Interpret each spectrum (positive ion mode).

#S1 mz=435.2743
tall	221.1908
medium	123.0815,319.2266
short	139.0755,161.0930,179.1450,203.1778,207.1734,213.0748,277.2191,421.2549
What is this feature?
Ion formula probably C25H39O6+. This ion alone may not settle the call. Observed at 6.6 min.
Fragment ions: m/z 319.2266 C20H31O3+ | m/z 221.1908 C15H25O+ | m/z 213.0748 C10H13O5+ | m/z 207.1734 C14H23O+ | m/z 139.0755 C8H11O2+

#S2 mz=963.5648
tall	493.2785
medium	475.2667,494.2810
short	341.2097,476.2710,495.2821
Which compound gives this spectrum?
Ion formula probably C50H84NaO16+. Observed at 6.9 min.

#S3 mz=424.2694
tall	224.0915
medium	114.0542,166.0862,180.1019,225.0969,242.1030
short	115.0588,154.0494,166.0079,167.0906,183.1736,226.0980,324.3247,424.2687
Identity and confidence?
Formula candidates: C23H38NO6+ 0.71. Under C23H38NO6+: main product ions: 242.1030 C11H16NO5+, 224.0915 C11H14NO4+, 183.1736 C12H23O+, 180.1019 C10H14NO2+, 166.0862 C9H12NO2+, 154.0494 C7H8NO3+. Observed at 7.9 min.

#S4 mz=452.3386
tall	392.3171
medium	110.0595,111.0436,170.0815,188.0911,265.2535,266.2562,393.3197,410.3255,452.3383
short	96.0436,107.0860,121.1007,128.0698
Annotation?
Ion formula probably C26H46NO5+. Observed at 9.7 min.
Fragment ions: m/z 452.3383 C26H46NO5+ precursor | m/z 410.3255 C24H44NO4+ (loss of C2H2O) | m/z 392.3171 C24H42NO3+ (loss of C2H4O2) | m/z 265.2535 C18H33O+ | m/z 188.0911 C8H14NO4+ | m/z 170.0815 C8H12NO3+ | m/z 128.0698 C6H10NO2+ | m/z 121.1007 C9H13+ | m/z 111.0436 C6H7O2+ | m/z 110.0595 C6H8NO+ | m/z 107.0860 C8H11+ | m/z 96.0436 C5H6NO+

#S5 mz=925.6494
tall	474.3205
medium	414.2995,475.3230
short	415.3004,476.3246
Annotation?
Ion formula probably C52H90N2NaO10+. Observed at 9.7 min.

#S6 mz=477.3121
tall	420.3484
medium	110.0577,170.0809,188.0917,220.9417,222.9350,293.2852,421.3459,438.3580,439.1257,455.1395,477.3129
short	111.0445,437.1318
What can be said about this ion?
Ion formula probably C26H47NaO4P+. This scan alone may not settle the call. Much of the strong signal is not assigned to this ion. Observed at 10.4 min.

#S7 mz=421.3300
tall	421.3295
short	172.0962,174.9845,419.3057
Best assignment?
Ion formula probably C24H46NaO4+. Observed at 10.6 min.

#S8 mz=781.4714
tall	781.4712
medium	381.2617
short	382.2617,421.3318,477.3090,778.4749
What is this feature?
Ion formula probably C40H70NaO13+. Observed at 10.8 min.
Fragment ions: m/z 781.4712 C40H70NaO13+ precursor | m/z 421.3318 C26H45O4+

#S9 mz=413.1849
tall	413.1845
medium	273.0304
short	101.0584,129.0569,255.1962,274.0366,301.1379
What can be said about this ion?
[M+Na]+ of C22H31O4P; best candidate, uncertain: Isodecyl diphenyl phosphate, CC(C)CCCCCCCOP(=O)(Oc1ccccc1)Oc1ccccc1. Likely class: Organic phosphoric acids and derivatives. Observed at 11.1 min.
Fragment ions: m/z 413.1845 C22H31NaO4P+ precursor | m/z 273.0304 C12H11NaO4P+
Structure candidates for C22H31O4P [M+Na]+, most likely first: Isodecyl diphenyl phosphate, CC(C)CCCCCCCOP(=O)(Oc1ccccc1)Oc1ccccc1 0.57 | decyl diphenyl phosphate, CCCCCCCCCCOP(=O)(Oc1ccccc1)Oc1ccccc1 0.09 | not listed 0.34

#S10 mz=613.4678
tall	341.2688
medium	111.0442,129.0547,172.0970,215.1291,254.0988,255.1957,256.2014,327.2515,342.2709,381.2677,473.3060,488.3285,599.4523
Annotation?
Ion formula probably C35H65O8+. Observed at 11.2 min.
Fragment ions: m/z 599.4523 C34H63O8+ (loss of CH2) | m/z 341.2688 C20H37O4+ | m/z 327.2515 C19H35O4+ | m/z 255.1957 C15H27O3+ | m/z 215.1291 C11H19O4+ | m/z 129.0547 C6H9O3+ | m/z 111.0442 C6H7O2+

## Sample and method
Source: Cyanobacteria
Acquired on: maXis
Title: Cyanobacteria Plate 32 33 34
Repository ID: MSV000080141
